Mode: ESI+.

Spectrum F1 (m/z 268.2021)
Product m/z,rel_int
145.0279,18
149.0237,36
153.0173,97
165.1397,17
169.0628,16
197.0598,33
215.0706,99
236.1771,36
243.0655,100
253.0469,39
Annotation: Composition C14H26N3O2+; not identified further. This scan alone may not settle the call. Some main peaks are unassigned, so the spectrum may be mixed. Elutes at 293 s.

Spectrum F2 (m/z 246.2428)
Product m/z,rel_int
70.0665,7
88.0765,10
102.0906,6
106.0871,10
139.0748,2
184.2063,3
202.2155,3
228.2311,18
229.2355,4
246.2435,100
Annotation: Composition C14H32NO2+; not identified further. This scan alone may not settle the call. Confidence 0.98. Elutes at 304 s.
Fragment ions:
- 246.2435 C14H32NO2+ precursor
- 228.2311 C14H30NO+
- 202.2155 C12H28NO+
- 184.2063 C12H26N+

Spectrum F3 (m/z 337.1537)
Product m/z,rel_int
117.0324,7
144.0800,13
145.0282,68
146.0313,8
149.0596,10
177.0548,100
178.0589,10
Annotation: [M+H]+ of C20H20N2O3, probably COc1cc(C=CC(=O)NCCc2c[nH]c3ccccc23)ccc1O. Confidence 0.76. Elutes at 313 s.
Structure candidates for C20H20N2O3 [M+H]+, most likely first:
- COc1cc(C=CC(=O)NCCc2c[nH]c3ccccc23)ccc1O 76%
- not listed 24%
Fragment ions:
- 177.0548 C10H9O3+ feruloyl acylium
- 149.0596 C9H9O2+ (piece *C=Cc1ccc(O)c(OC)c1)
- 145.0282 C9H5O2+
- 144.0800 C10H10N+ (piece *CCc1c[nH]c2ccccc12)

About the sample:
Source given for the study: food metagenome
Instrument: maXis
Method: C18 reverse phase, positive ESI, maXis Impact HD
Material: food
Extract: ethanol-water
Study: GFOP - Food - Plate1-26;28
Keywords: Food, Global FoodOmics, GFOP, Beverage
